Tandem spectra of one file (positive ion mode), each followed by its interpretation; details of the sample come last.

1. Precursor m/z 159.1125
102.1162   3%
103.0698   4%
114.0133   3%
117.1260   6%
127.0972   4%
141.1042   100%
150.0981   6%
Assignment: Composition C7H15N2O2+; not identified further. This scan alone may not settle the call. It comes off at 7.4 min. Energy setting: 35.

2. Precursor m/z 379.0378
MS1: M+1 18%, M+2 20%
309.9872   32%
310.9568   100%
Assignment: Reads as inorganic or metal-containing ion. This scan alone may not settle the call. It comes off at 7.4 min. Energy setting: 35.

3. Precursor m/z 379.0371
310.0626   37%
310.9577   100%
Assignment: Reads as inorganic or metal-containing ion. This scan alone may not settle the call. It comes off at 7.4 min. Energy setting: 35.

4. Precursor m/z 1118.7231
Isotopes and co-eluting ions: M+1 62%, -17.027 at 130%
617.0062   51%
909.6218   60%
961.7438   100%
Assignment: Ion formula probably C60H96N9O11+. Another ion of the same compound would help confirm this. It comes off at 7.5 min. Energy setting: 35.

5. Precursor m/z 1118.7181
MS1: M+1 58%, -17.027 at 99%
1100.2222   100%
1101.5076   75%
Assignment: Ion formula probably C60H96N9O11+. Another ion of the same compound would help confirm this. Some main peaks are unassigned, so the spectrum may be mixed. It comes off at 7.5 min. Energy setting: 35.

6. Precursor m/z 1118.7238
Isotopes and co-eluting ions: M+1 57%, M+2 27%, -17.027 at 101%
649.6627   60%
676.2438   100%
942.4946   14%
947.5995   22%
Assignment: Ion formula probably C60H96N9O11+. Another ion of the same compound would help confirm this. It comes off at 7.8 min. Energy setting: 35.
Peak formulas, by exact mass: 676.2438 = C35H38N3O11+

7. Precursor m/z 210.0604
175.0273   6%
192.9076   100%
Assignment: Reads as inorganic or metal-containing ion. This scan alone may not settle the call. It comes off at 7.9 min. Energy setting: 35.

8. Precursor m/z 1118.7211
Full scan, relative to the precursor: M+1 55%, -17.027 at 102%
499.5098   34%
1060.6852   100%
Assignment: Ion formula probably C60H96N9O11+. Another ion of the same compound would help confirm this. It comes off at 7.9 min. Energy setting: 35.

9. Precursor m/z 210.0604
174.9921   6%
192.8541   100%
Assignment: Reads as inorganic or metal-containing ion. This scan alone may not settle the call. It comes off at 7.9 min. Energy setting: 35.

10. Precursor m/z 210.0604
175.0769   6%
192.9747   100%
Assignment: Reads as inorganic or metal-containing ion. This scan alone may not settle the call. It comes off at 7.9 min. Energy setting: 35.

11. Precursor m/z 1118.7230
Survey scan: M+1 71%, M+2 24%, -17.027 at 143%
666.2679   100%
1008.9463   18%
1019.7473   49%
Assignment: Ion formula probably C60H96N9O11+. Another ion of the same compound would help confirm this. It comes off at 7.9 min. Energy setting: 35.

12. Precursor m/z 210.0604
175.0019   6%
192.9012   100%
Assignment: Reads as inorganic or metal-containing ion. This scan alone may not settle the call. It comes off at 7.9 min. Energy setting: 35.

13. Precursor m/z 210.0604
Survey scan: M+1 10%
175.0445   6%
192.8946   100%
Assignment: Reads as inorganic or metal-containing ion. This scan alone may not settle the call. It comes off at 8.0 min. Energy setting: 35.

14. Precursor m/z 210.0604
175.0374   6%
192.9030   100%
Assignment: Reads as inorganic or metal-containing ion. This scan alone may not settle the call. It comes off at 8.0 min. Energy setting: 35.

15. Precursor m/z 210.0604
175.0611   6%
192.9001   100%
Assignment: Reads as inorganic or metal-containing ion. This scan alone may not settle the call. It comes off at 8.0 min. Energy setting: 35.

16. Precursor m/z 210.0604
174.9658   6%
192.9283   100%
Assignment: Reads as inorganic or metal-containing ion. This scan alone may not settle the call. It comes off at 8.1 min. Energy setting: 35.

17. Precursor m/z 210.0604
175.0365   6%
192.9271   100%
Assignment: Reads as inorganic or metal-containing ion. This scan alone may not settle the call. It comes off at 8.1 min. Energy setting: 35.

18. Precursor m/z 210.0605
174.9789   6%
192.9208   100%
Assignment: Reads as inorganic or metal-containing ion. This scan alone may not settle the call. It comes off at 8.2 min. Energy setting: 35.

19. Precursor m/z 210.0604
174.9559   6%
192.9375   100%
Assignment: Reads as inorganic or metal-containing ion. This scan alone may not settle the call. It comes off at 8.2 min. Energy setting: 35.

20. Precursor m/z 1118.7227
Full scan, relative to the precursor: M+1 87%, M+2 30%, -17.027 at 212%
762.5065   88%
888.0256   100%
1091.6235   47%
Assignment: Ion formula probably C60H96N9O11+. Another ion of the same compound would help confirm this. Some main peaks are unassigned, so the spectrum may be mixed. It comes off at 8.2 min. Energy setting: 35.

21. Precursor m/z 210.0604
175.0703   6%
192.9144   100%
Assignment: Reads as inorganic or metal-containing ion. This scan alone may not settle the call. It comes off at 8.2 min. Energy setting: 35.

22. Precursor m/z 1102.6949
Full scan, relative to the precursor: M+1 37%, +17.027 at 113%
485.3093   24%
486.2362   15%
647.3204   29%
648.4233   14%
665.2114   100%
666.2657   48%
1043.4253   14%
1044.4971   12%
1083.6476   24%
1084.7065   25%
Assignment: Tentatively Aureobasidin A, CCC(C)C1NC(=O)C2CCCN2C(=O)C(Cc2ccccc2)N(C)C(=O)C(Cc2ccccc2)NC(=O)C(C(C)C)N(C)C(=O)C(C(C)CC)OC(=O)C(C(C)(C)O)N(C)C(=O)C(CC(C)C)NC(=O)C(C(C)C)N(C)C1=O or a related isomer (C60H92N8O11, [M+H]+). What was isolated is the M+1 isotope of that ion. It comes off at 8.3 min. Energy setting: 35.

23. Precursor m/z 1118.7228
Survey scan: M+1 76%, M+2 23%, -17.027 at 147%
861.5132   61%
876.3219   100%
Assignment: Ion formula probably C60H96N9O11+. Another ion of the same compound would help confirm this. Some main peaks are unassigned, so the spectrum may be mixed. It comes off at 8.4 min. Energy setting: 35.

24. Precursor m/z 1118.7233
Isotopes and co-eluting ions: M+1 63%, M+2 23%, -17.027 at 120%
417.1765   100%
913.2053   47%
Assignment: Ion formula probably C60H96N9O11+. Another ion of the same compound would help confirm this. It comes off at 8.5 min. Energy setting: 35.

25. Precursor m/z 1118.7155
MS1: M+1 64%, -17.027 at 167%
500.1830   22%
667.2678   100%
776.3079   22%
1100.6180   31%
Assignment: Ion formula probably C60H96N9O11+. Another ion of the same compound would help confirm this. It comes off at 8.5 min. Energy setting: 35.
Peak formulas, by exact mass: 667.2678 = C32H39N6O10+

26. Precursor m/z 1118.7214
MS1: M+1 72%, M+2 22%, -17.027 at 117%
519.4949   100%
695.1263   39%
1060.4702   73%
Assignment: Ion formula probably C60H96N9O11+. Another ion of the same compound would help confirm this. Some main peaks are unassigned, so the spectrum may be mixed. It comes off at 8.7 min. Energy setting: 35.

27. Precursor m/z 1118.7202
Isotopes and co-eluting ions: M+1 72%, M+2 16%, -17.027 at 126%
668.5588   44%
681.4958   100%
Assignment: Tentatively Aureobasidin A, CCC(C)C1NC(=O)C2CCCN2C(=O)C(Cc2ccccc2)N(C)C(=O)C(Cc2ccccc2)NC(=O)C(C(C)C)N(C)C(=O)C(C(C)CC)OC(=O)C(C(C)(C)O)N(C)C(=O)C(CC(C)C)NC(=O)C(C(C)C)N(C)C1=O or a related isomer (C60H92N8O11, [M+NH4]+). Another ion of the same compound would help confirm this. It comes off at 8.7 min. Energy setting: 35.

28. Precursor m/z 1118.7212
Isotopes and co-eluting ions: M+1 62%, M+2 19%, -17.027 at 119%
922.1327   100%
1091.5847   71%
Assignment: Ion formula probably C60H96N9O11+. Another ion of the same compound would help confirm this. Some main peaks are unassigned, so the spectrum may be mixed. It comes off at 8.9 min. Energy setting: 35.

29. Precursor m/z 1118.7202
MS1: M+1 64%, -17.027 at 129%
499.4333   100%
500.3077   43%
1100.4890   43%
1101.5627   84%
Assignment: Ion formula probably C60H96N9O11+. Another ion of the same compound would help confirm this. It comes off at 8.9 min. Energy setting: 35.

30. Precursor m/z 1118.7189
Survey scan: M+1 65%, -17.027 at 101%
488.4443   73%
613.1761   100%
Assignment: Ion formula probably C60H96N9O11+. Another ion of the same compound would help confirm this. Some main peaks are unassigned, so the spectrum may be mixed. It comes off at 9.0 min. Energy setting: 35.

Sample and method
Species named by the depositors: Brassica oleracea var. capitata
Instrument: LTQ-FT (Thermo Fisher Scientific)
Sample: cultivar: YR Tenkuu; tissue: leaf; organism: Brassica oleracea var. capitata
Project: Comparison of leaf metabolites among cabbage varieties
